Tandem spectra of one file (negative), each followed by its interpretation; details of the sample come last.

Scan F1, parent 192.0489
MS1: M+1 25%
71.9905:20[C2H2NS- (C8H8O lost)] 74.0073:100[C2H4NS- (C8H6O lost)] 79.9560:40 107.0491:20[C7H7O- (C3H3NS lost)] 171.0056:20
What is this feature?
Ion C10H10NOS-, likely [M-H]- of C10H11NOS; structure open. Class: Benzene and substituted derivatives. This scan alone may not settle the call. Estimated probability 0.90. Eluted at 40 s.
Possible structures for C10H11NOS [M-H]- (probability): N-ethanethioyl-2-phenylacetamide, CC(=S)NC(=O)Cc1ccccc1: 0.18; O=C(Cc1ccccc1)NC=CS (in silico): 0.09; not listed: 0.73

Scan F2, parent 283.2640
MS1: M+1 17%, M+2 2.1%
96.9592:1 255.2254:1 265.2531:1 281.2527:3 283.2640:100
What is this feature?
Tentative composition C18H35O2-. May be an in-source fragment. Eluted at 41 s.

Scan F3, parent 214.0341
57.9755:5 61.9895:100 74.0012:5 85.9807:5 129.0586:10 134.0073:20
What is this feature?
Candidate ion formulas, none certain: C8H8NO6-, score 0.41. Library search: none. Eluted at 42 s.

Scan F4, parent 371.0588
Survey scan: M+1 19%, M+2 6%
79.9559:8 93.0343:49[C6H5O-] 156.9946:98[C6H5O3S-] 277.0150:13 353.0472:6[C19H13O5S- (H2O lost)] 371.0581:100[C19H15O6S- (precursor)]
Which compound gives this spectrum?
Tentatively 2-[hydroxy-bis(4-hydroxyphenyl)methyl]benzenesulfonic acid, O=S(=O)(O)c1ccccc1C(O)(c1ccc(O)cc1)c1ccc(O)cc1 (C19H16O6S, [M-H]-). Estimated probability 0.59. Eluted at 42 s.
Possible structures for C19H16O6S [M-H]- (probability): 2-[hydroxy-bis(4-hydroxyphenyl)methyl]benzenesulfonic acid, O=S(=O)(O)c1ccccc1C(O)(c1ccc(O)cc1)c1ccc(O)cc1: 0.59; not listed: 0.41

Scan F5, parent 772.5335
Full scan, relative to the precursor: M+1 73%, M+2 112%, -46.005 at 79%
214.0308:15 229.1897:15 281.2454:30[C18H33O2-] 282.2454:15[C17H32NO2-] 283.2425:30[C21H31-] 327.2406:85 371.0635:100 372.0332:15 372.0793:15 444.2593:15 462.2946:46[C23H45NO6P-] 561.4836:30 574.3015:15
What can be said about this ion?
Tentative composition C45H75NO7P-. Class: Glycerophospholipids. This scan alone may not settle the call. Estimated probability 0.80. Eluted at 42 s.

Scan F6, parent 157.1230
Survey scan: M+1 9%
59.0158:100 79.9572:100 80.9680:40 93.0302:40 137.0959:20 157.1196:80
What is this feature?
Ion C9H17O2-, likely [M-H]- of C9H18O2; structure open. Some main peaks are unassigned, so the spectrum may be mixed. Eluted at 42 s.

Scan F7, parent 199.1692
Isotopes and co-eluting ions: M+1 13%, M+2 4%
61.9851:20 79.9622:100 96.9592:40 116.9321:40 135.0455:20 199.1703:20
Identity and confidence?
Tentative composition C12H23O2-. This scan alone may not settle the call. Some main peaks are unassigned, so the spectrum may be mixed. Eluted at 42 s.

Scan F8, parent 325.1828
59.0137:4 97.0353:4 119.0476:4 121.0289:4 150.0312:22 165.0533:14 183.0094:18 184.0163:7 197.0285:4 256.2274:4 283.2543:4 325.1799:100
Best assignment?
Tentatively Dodecylbenzenesulfonic acid, CCCCCCCCCCCCc1ccc(S(=O)(=O)O)cc1 or a related isomer (C18H30O3S, [M-H]-). Eluted at 43 s.

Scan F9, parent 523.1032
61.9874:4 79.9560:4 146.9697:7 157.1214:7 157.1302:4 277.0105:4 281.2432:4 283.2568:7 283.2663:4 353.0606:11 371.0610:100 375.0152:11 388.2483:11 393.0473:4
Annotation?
Candidate ion formulas, none certain: C22H23N2O11S-, score 0.10. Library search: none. Eluted at 43 s.

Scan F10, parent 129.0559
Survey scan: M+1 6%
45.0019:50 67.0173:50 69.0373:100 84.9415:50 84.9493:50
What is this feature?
Ion formula C6H9O3-; adduct and structure open. Some main peaks are unassigned, so the spectrum may be mixed. Eluted at 44 s.

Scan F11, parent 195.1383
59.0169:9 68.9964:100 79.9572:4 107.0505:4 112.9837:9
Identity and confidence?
Ion C12H19O2-, likely [M-H]- of C12H20O2; structure open. Some main peaks are unassigned, so the spectrum may be mixed. Eluted at 44 s.

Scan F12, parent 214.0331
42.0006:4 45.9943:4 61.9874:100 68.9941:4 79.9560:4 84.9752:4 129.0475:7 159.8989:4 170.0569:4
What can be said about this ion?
Candidate ion formulas, none certain: C6H7F3NO4-, score 0.21. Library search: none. Eluted at 44 s.

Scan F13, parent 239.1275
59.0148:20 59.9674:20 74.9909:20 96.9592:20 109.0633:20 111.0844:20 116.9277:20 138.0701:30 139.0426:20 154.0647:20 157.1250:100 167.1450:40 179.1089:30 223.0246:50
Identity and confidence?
Ion formula C13H19O4-; adduct and structure open. This scan alone may not settle the call. Eluted at 44 s.

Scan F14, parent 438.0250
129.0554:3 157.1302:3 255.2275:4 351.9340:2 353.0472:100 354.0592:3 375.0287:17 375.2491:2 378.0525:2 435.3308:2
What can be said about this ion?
Candidate ion formulas, none certain: C16H12N3O10S-, score 0.24. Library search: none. Eluted at 45 s.

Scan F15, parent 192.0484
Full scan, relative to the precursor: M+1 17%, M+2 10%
41.9969:12[CNO- (C9H10S lost)] 59.0126:12 71.9904:48[C2H2NS- (C8H8O lost)] 74.0061:100[C2H4NS- (C8H6O lost)] 117.0249:12
Annotation?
Ion C10H10NOS-, likely [M-H]- of C10H11NOS; structure open. Class: Benzene and substituted derivatives. This scan alone may not settle the call. Estimated probability 0.90. Eluted at 45 s.
Possible structures for C10H11NOS [M-H]- (probability): N-ethanethioyl-2-phenylacetamide, CC(=S)NC(=O)Cc1ccccc1: 0.18; O=C(Cc1ccccc1)NC=CS (in silico): 0.09; not listed: 0.73

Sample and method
Sample origin: Homo sapiens
MS platform: ABI Sciex 6600 TripleTOF
This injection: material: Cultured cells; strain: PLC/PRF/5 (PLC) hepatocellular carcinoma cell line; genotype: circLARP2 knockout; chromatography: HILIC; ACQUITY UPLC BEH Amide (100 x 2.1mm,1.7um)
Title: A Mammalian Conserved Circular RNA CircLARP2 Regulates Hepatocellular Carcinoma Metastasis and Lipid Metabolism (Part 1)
